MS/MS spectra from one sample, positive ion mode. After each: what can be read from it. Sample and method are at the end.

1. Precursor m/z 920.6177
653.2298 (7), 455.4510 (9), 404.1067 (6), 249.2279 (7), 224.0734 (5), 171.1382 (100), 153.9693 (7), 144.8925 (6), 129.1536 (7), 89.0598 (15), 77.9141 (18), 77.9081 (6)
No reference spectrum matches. No confident formula. By mass alone: 171.1382 C10H19O2+, 89.0598 C4H9O2+. RT 340 s.

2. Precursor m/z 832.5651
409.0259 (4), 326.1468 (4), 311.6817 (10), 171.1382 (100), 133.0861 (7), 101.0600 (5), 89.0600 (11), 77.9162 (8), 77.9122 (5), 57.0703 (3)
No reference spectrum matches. No confident formula. By mass alone: 171.1382 C10H19O2+, 133.0861 C6H13O3+, 89.0600 C4H9O2+. RT 342 s.

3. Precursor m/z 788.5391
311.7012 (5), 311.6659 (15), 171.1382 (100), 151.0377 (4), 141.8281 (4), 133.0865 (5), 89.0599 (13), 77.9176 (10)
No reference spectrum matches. No confident formula. By mass alone: 171.1382 C10H19O2+, 89.0599 C4H9O2+. RT 344 s.

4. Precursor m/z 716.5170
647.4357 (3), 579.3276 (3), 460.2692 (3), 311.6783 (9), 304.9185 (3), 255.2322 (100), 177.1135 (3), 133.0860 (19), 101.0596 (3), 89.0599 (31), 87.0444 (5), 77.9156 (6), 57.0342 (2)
Ion C35H74NO13+, likely [M+NH4]+ of C35H70O13; structure open. RT 346 s.
Assigned peaks: 87.0444 C4H7O2+ | 89.0599 C4H9O2+ | 133.0860 C6H13O3+ | 255.2322 C16H31O2+

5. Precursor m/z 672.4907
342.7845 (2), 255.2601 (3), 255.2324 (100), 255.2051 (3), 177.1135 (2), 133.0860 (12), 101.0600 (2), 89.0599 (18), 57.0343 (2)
Best ion formula, uncertain: C33H70NO12+. RT 346 s.
Assigned peaks: 89.0599 C4H9O2+ | 133.0860 C6H13O3+ | 255.2324 C16H31O2+

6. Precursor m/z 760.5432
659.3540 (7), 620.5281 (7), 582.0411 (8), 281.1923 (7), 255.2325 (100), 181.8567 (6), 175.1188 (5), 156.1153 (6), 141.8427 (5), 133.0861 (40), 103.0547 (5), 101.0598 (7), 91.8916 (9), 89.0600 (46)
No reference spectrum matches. No confident formula. By mass alone: 133.0861 C6H13O3+, 103.0547 C8H7+, 101.0598 C5H9O2+, 89.0600 C4H9O2+. RT 348 s.

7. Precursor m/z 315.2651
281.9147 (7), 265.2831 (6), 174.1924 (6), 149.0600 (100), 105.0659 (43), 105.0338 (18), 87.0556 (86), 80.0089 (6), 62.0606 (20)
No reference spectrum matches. Tentative formulas, best first: C17H35N2O3+ (score 0.69, explains 78%). The first would be C17H34N2O3 as [M+H]+. Under C17H35N2O3+: main product ions: 149.0600 C9H9O2+, 105.0659 C3H9N2O2+, 105.0338 C7H5O+, 87.0556 C3H7N2O+, 62.0606 C2H8NO+. RT 349 s.

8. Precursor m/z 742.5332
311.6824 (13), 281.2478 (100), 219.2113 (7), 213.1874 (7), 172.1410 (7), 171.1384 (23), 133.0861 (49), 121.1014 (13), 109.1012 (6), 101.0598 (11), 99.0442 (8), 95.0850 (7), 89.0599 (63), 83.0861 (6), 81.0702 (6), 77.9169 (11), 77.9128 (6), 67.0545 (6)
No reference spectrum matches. No confident formula. By mass alone: 171.1384 C10H19O2+, 133.0861 C6H13O3+, 121.1014 C9H13+, 109.1012 C8H13+, 101.0598 C5H9O2+, 99.0442 C5H7O2+, 89.0599 C4H9O2+, 83.0861 C6H11+, 81.0702 C6H9+, 67.0545 C5H7+. RT 357 s.

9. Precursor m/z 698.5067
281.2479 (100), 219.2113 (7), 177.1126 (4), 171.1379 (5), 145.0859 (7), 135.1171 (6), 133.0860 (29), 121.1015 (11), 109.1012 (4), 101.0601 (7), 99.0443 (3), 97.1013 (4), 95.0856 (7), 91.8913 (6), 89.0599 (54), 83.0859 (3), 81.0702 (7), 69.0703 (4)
Best ion formula, uncertain: C35H72NO12+. This ion alone may not settle the call. RT 357 s.
Assigned peaks: 69.0703 C5H9+ | 81.0702 C6H9+ | 89.0599 C4H9O2+ | 95.0856 C7H11+ | 101.0601 C5H9O2+ | 109.1012 C8H13+ | 121.1015 C9H13+ | 133.0860 C6H13O3+ | 135.1171 C10H15+ | 145.0859 C7H13O3+ | 171.1379 C10H19O2+ | 177.1126 C8H17O4+ | 219.2113 C16H27+ | 281.2479 C18H33O2+

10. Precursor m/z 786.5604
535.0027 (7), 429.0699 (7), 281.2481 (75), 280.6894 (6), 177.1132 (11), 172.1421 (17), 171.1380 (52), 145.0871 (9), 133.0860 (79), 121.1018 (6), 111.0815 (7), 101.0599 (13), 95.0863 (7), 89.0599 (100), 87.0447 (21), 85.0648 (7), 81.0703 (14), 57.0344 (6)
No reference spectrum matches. No confident formula. By mass alone: 171.1380 C10H19O2+, 133.0860 C6H13O3+, 121.1018 C9H13+, 101.0599 C5H9O2+, 89.0599 C4H9O2+, 85.0648 C5H9O+, 81.0703 C6H9+. RT 358 s.

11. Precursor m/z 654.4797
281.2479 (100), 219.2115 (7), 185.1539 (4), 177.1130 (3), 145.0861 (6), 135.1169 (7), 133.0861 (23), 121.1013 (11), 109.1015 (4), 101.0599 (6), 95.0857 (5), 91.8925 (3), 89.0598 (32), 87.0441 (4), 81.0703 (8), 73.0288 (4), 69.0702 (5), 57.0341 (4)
Best ion formula, uncertain: C33H68NO11+. This ion alone may not settle the call. RT 360 s.
Assigned peaks: 69.0702 C5H9+ | 73.0288 C3H5O2+ | 81.0703 C6H9+ | 89.0598 C4H9O2+ | 95.0857 C7H11+ | 101.0599 C5H9O2+ | 121.1013 C9H13+ | 133.0861 C6H13O3+ | 135.1169 C10H15+ | 145.0861 C7H13O3+ | 219.2115 C16H27+ | 281.2479 C18H33O2+

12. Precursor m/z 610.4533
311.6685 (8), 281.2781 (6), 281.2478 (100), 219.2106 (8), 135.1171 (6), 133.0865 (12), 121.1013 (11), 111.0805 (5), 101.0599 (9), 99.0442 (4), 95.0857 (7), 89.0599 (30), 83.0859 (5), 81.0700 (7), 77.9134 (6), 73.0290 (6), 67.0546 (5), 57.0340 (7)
Best ion formula, uncertain: C31H64NO10+. This ion alone may not settle the call. RT 360 s.
Assigned peaks: 57.0340 C3H5O+ | 67.0546 C5H7+ | 73.0290 C3H5O2+ | 81.0700 C6H9+ | 83.0859 C6H11+ | 89.0599 C4H9O2+ | 95.0857 C7H11+ | 99.0442 C5H7O2+ | 101.0599 C5H9O2+ | 111.0805 C7H11O+ | 121.1013 C9H13+ | 133.0865 C6H13O3+ | 135.1171 C10H15+ | 219.2106 C16H27+ | 281.2478 C18H33O2+

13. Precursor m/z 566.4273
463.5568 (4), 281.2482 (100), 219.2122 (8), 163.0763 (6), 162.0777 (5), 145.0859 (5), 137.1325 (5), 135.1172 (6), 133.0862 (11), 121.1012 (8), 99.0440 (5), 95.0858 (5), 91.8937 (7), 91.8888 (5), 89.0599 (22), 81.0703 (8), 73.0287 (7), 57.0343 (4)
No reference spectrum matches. Tentative formulas, best first: C29H60NO9+ (score 0.70, explains 72%). Under C29H60NO9+: fragment formulas: 281.2482 C18H33O2+, 163.0763 C10H11O2+, 145.0859 C7H13O3+, 137.1325 C10H17+, 135.1172 C10H15+, 133.0862 C6H13O3+, 121.1012 C9H13+, 99.0440 C5H7O2+, 95.0858 C7H11+, 89.0599 C4H9O2+, 81.0703 C6H9+, 73.0287 C3H5O2+, 57.0343 C3H5O+. RT 360 s.

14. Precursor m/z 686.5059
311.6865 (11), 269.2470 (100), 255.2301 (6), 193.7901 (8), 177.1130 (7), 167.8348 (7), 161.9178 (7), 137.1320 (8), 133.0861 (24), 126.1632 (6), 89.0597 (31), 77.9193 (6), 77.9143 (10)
Tentatively CCCCCCCCCCCCCC(=O)OCCOCCOCCOCCOCCOCCOCCOCCOCCOCCO or a related isomer (C34H68O12, [M+NH4]+). A better scan would help confirm this. RT 362 s.
Chance of each structure for C34H68O12 [M+NH4]+: CCCCCCCCCCCCCC(=O)OCCOCCOCCOCCOCCOCCOCCOCCOCCOCCO, p=56% | none of these, p=44%
Assigned peaks: 89.0597 C4H9O2+ | 133.0861 C6H13O3+ | 137.1320 C10H17+ | 177.1130 C8H17O4+ | 269.2470 C17H33O2+

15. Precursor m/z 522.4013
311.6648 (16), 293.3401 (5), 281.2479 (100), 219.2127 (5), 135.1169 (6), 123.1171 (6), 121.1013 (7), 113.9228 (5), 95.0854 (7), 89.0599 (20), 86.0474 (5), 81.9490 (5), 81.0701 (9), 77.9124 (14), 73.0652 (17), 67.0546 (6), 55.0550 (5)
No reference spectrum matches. Tentative formulas, best first: C27H56NO8+ (score 0.54, explains 62%). The first would be C27H52O8 as [M+NH4]+. Under C27H56NO8+: fragments: 281.2479 C18H33O2+, 135.1169 C10H15+, 123.1171 C9H15+, 121.1013 C9H13+, 95.0854 C7H11+, 81.0701 C6H9+, 73.0652 C4H9O+, 67.0546 C5H7+, 55.0550 C4H7+. RT 364 s.

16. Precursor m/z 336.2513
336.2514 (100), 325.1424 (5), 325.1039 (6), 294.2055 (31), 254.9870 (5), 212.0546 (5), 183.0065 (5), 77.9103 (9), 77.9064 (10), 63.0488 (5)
The ion is C18H35NNaO3+. This ion alone may not settle the call. RT 373 s.

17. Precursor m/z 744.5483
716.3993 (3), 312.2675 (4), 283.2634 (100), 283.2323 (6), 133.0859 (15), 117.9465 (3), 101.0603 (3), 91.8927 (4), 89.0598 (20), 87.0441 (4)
Ion C37H78NO13+, likely [M+NH4]+ of C37H74O13; structure open. A better scan would help confirm this. RT 379 s.
Chance of each structure for C37H74O13 [M+NH4]+: CCCCCCCCCCCCCCC(=O)OCCOCCOCCOCCOCCOCCOCCOCCOCCOCCOCCO (in silico), p=16% | none of these, p=84%
Assigned peaks: 87.0441 C4H7O2+ | 89.0598 C4H9O2+ | 133.0859 C6H13O3+ | 283.2634 C18H35O2+

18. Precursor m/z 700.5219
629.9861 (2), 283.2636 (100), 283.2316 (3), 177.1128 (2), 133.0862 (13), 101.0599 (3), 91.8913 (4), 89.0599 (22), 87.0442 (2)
Ion C35H74NO12+, likely [M+NH4]+ of C35H70O12; structure open. A better scan would help confirm this. RT 381 s.
Chance of each structure for C35H70O12 [M+NH4]+: CCCCCCCCCCCCCCC(=O)OCCOCCOCCOCCOCCOCCOCCOCCOCCOCCO (in silico), p=13% | none of these, p=87%
Assigned peaks: 89.0599 C4H9O2+ | 133.0862 C6H13O3+ | 283.2636 C18H35O2+

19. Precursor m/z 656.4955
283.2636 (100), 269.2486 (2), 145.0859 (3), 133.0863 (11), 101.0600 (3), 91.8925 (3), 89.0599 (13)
Ion C33H70NO11+, likely [M+NH4]+ of C33H66O11; structure open. A better scan would help confirm this. RT 381 s.
Chance of each structure for C33H66O11 [M+NH4]+: CCCCCCCCCCCCCCC(=O)OCCOCCOCCOCCOCCOCCOCCOCCOCCO (in silico), p=13% | CC(C)CCCCCCCCCCCC(=O)OCCOCCOCCOCCOCCOCCOCCOCCOCCO (in silico), p=3% | none of these, p=84%
Assigned peaks: 89.0599 C4H9O2+ | 133.0863 C6H13O3+ | 283.2636 C18H35O2+

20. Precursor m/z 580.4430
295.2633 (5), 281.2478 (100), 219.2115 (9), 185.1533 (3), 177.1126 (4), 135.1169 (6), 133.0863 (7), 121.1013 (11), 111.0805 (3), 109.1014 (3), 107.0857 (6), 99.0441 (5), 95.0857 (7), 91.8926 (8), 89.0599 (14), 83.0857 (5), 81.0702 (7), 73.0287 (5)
Ion C30H62NO9+, likely [M+NH4]+ of C30H58O9; structure open. RT 381 s.
Chance of each structure for C30H58O9 [M+NH4]+: CCCCCCC=CCCCCCCCC(=O)OCCOCCOCCOCCOCCOCCOCCO (in silico), p=20% | none of these, p=80%
Assigned peaks: 73.0287 C3H5O2+ | 81.0702 C6H9+ | 83.0857 C6H11+ | 89.0599 C4H9O2+ | 95.0857 C7H11+ | 99.0441 C5H7O2+ | 107.0857 C8H11+ | 121.1013 C9H13+ | 133.0863 C6H13O3+ | 135.1169 C10H15+ | 219.2115 C16H27+ | 281.2478 C18H33O2+ | 295.2633 C19H35O2+

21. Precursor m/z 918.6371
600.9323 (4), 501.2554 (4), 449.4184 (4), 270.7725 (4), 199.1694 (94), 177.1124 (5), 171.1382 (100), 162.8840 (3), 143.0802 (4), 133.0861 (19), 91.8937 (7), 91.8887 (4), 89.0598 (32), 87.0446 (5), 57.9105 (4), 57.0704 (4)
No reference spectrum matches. No confident formula. By mass alone: 171.1382 C10H19O2+, 133.0861 C6H13O3+, 89.0598 C4H9O2+, 87.0446 C4H7O2+. RT 382 s.

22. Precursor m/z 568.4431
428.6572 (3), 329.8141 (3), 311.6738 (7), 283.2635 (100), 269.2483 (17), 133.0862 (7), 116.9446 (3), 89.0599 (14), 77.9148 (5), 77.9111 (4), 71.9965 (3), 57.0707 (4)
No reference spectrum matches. Tentative formulas, best first: C29H62NO9+ (score 0.67, explains 56%). Under C29H62NO9+: assigned ions: 283.2635 C18H35O2+, 269.2483 C17H33O2+, 133.0862 C6H13O3+, 89.0599 C4H9O2+, 57.0707 C4H9+. RT 383 s.

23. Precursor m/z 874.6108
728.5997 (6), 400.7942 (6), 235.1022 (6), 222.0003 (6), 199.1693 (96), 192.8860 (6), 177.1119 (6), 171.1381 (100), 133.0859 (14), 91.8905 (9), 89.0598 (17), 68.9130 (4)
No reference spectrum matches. No confident formula. By mass alone: 171.1381 C10H19O2+, 133.0859 C6H13O3+, 89.0598 C4H9O2+. RT 385 s.

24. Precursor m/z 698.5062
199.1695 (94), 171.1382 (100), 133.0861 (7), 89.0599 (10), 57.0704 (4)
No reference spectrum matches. Tentative formulas, best first: C35H72NO12+ (score 0.66, explains 90%). The first would be C35H68O12 as [M+NH4]+. Under C35H72NO12+: assigned ions: 199.1695 C12H23O2+, 171.1382 C10H19O2+, 133.0861 C6H13O3+, 89.0599 C4H9O2+. RT 390 s.

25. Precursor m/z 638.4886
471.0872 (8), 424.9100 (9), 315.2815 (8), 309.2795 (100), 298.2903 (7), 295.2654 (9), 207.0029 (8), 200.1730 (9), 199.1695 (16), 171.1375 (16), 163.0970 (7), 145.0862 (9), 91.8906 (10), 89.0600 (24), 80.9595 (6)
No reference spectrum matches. No confident formula. By mass alone: 163.0970 C7H15O4+, 145.0862 C7H13O3+, 89.0600 C4H9O2+. RT 392 s.

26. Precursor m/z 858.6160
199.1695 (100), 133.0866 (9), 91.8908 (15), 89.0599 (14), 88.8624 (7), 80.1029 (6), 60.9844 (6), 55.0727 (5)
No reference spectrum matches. No confident formula. By mass alone: 133.0866 C6H13O3+, 89.0599 C4H9O2+. RT 411 s.

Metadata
Sample origin: Homo sapiens
Instrument: Q Exactive
Study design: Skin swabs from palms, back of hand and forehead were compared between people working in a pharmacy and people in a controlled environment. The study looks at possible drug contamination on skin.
Material: skin swab
Title: Pharm vs Control Skin study
Repository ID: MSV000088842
